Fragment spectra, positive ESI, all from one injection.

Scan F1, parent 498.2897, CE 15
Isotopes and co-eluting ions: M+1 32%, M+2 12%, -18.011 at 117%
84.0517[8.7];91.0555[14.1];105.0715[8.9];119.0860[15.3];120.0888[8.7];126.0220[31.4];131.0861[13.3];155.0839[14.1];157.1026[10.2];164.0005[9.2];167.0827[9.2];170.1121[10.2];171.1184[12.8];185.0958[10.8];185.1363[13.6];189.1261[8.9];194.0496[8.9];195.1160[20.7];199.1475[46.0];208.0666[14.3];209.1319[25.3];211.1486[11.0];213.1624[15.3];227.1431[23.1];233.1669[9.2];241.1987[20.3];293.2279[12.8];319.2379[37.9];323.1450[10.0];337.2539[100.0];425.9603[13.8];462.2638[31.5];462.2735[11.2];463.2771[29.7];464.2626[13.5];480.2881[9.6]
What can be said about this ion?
C26H44NO6S+; most likely C26H43NO6S as [M+H]+. No structure assigned. Likely class: Steroids and steroid derivatives. Retention 17.1 min.
Peaks:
  m/z 105.0715 C5H13S+
  m/z 119.0860 C9H11+
  m/z 126.0220 C2H8NO3S+
  m/z 131.0861 C10H11+
  m/z 155.0839 C12H11+
  m/z 157.1026 C9H17S+
  m/z 164.0005 C4H6NO4S+
  m/z 171.1184 C10H19S+
  m/z 185.0958 C13H13O+
  m/z 185.1363 C11H21S+
  m/z 189.1261 C13H17O+
  m/z 194.0496 C6H12NO4S+
  m/z 195.1160 C15H15+
  m/z 199.1475 C15H19+
  m/z 209.1319 C16H17+
  m/z 213.1624 C16H21+
  m/z 241.1987 C15H29S+
  m/z 319.2379 C24H31+ (loss of C2H13NO6S)
  m/z 323.1450 C17H23O6+ (loss of C9H21NS)
  m/z 462.2638 C26H40NO4S+ (loss of 2 H2O)

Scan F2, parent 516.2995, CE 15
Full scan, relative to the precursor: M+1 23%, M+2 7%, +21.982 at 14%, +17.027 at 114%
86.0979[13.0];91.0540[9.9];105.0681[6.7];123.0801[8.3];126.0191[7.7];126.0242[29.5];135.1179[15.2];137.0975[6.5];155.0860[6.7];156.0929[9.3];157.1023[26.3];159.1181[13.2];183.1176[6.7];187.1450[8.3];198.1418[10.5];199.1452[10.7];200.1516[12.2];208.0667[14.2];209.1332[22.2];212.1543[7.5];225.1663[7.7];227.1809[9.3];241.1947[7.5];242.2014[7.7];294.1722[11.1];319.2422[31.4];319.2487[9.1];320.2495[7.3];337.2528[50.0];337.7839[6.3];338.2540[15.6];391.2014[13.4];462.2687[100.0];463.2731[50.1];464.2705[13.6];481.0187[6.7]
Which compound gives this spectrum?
[M+H]+ of C26H45NO7S; probably Taurocholic acid, CC(CCC(=O)NCCS(=O)(=O)O)C1CCC2C3C(O)CC4CC(O)CCC4(C)C3CC(O)C12C or a near isomer. Likely class: Steroids and steroid derivatives. Retention 17.1 min.
Candidates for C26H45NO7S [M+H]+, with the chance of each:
  CC(CCC(=O)NCCS(=O)(=O)O)C1CCC2C3(O)CCC4CC(O)CCC4(C)C3CC(O)C12C, p=0.07
  Taurocholic acid, CC(CCC(=O)NCCS(=O)(=O)O)C1CCC2C3C(O)CC4CC(O)CCC4(C)C3CC(O)C12C, p=0.06
  none of these, p=0.87
Peaks:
  m/z 86.0979 C5H12N+
  m/z 91.0540 C7H7+
  m/z 105.0681 C8H9+
  m/z 123.0801 C8H11O+
  m/z 126.0191 C5H4NO3+
  m/z 135.1179 C10H15+
  m/z 155.0860 C12H11+
  m/z 159.1181 C9H19S+
  m/z 199.1452 C15H19+
  m/z 225.1663 C14H25S+
  m/z 319.2487 C17H35O5+ (loss of C9H11NO2S)
  m/z 462.2687 C26H40NO4S+ (loss of 3 H2O)
  m/z 463.2731 C23H43O7S+ (loss of C3H3N)

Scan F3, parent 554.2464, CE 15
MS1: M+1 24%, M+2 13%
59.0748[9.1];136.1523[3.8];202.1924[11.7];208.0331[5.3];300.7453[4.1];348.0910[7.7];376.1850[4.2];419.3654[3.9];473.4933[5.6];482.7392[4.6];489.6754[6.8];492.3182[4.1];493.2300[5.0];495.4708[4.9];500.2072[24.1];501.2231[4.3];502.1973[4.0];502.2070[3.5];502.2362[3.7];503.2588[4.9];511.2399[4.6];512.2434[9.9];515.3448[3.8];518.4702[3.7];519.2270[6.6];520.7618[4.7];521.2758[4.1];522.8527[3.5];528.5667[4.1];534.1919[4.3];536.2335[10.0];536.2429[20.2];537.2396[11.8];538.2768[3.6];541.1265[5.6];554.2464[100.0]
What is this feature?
Neutral losses: H2O to 536.2335, HNCO to 511.2399. Formula: undetermined. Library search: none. Retention 17.2 min.

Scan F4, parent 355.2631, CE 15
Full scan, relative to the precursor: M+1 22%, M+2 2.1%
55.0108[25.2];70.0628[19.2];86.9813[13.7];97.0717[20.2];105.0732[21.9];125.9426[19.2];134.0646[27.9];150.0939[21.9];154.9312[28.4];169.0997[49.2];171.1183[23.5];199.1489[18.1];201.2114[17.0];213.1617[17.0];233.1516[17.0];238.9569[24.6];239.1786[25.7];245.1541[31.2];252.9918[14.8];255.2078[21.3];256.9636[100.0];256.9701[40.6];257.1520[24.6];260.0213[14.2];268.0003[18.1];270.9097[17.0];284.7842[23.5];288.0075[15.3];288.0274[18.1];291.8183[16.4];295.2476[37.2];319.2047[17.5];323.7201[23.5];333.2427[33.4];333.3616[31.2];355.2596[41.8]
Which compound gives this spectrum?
Ion formula probably C24H35O2+. Another ion of the same compound would help confirm this. Some main peaks are unassigned, so the spectrum may be mixed. Retention 17.6 min.

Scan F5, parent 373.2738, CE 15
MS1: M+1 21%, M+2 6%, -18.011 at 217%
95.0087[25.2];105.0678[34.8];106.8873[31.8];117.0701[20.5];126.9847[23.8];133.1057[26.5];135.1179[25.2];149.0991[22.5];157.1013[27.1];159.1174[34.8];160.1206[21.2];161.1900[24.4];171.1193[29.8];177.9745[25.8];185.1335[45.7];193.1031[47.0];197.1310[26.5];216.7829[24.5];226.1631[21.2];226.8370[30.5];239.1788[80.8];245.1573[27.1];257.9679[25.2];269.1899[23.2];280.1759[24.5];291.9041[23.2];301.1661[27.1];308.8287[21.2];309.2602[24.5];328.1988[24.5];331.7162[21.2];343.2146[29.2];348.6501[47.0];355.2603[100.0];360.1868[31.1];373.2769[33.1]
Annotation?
Ion formula probably C24H37O3+. Some main peaks are unassigned, so the spectrum may be mixed. Retention 17.6 min.

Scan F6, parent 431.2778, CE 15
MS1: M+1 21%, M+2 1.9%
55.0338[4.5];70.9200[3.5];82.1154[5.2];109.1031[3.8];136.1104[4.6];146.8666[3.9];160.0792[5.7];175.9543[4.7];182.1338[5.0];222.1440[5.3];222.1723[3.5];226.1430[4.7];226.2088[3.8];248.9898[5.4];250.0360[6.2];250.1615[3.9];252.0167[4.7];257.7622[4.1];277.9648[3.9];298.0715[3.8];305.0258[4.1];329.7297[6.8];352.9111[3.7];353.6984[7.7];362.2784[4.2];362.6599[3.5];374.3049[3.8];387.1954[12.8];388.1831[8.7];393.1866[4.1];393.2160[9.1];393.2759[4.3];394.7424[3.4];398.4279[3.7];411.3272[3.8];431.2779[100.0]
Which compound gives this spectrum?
The ion is C24H40NaO5+. Another ion of the same compound would help confirm this. Retention 17.6 min.

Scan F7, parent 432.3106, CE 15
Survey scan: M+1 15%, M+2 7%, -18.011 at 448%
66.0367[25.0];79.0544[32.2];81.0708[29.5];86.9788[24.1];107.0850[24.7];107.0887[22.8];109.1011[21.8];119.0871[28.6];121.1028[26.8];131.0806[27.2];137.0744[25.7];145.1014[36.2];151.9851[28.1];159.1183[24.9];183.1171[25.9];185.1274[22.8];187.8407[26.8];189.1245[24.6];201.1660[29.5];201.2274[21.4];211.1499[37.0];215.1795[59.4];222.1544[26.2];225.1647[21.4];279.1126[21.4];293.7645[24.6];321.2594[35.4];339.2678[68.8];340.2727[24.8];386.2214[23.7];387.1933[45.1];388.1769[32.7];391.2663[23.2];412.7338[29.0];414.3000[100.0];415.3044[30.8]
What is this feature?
Ion formula probably C26H42NO4+. Retention 18.0 min.

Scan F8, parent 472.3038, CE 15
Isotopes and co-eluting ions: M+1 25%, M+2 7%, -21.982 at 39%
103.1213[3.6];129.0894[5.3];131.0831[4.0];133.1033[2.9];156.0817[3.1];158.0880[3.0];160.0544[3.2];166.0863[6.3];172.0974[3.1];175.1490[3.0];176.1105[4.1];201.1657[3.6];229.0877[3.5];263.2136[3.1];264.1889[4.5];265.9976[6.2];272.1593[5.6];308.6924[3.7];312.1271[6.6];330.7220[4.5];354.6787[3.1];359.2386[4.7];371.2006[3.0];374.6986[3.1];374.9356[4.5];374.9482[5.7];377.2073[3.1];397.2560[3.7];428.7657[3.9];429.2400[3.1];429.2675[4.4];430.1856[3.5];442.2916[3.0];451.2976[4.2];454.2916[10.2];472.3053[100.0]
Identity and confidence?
Neutral losses: H2O to 454.2916, CH2O to 442.2916. Formula: undetermined. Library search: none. Retention 18.0 min.

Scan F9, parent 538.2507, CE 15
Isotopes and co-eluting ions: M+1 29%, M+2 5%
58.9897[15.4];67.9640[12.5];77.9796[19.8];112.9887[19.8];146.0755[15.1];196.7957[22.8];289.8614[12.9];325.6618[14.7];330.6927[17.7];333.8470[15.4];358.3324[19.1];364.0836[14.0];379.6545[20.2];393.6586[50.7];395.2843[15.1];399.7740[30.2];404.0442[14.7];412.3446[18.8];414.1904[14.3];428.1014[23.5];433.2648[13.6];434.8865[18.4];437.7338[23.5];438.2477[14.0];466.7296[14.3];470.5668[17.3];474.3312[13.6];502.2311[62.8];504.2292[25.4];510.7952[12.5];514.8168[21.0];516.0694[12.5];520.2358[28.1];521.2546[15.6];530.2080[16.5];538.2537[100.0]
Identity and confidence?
Neutral losses: H2O to 520.2358, 2 H2O to 502.2311. Formula: undetermined. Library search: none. Retention 18.2 min.

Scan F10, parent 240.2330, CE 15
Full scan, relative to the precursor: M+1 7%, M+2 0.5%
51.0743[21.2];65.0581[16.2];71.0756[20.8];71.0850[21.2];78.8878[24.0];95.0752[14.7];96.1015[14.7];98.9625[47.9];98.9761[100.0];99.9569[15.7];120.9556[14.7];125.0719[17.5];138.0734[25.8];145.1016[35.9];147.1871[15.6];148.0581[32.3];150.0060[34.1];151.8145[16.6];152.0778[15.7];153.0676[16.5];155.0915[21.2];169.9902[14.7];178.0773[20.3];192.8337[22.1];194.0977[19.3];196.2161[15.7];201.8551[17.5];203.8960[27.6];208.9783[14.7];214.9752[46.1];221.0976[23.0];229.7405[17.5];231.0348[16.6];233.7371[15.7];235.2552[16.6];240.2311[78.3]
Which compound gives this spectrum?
The ion is C15H30NO+. Possibly formed in the source. Some main peaks are unassigned, so the spectrum may be mixed. Retention 18.3 min.

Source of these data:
Mass spectrometer: Waters SYNAPT G2-S
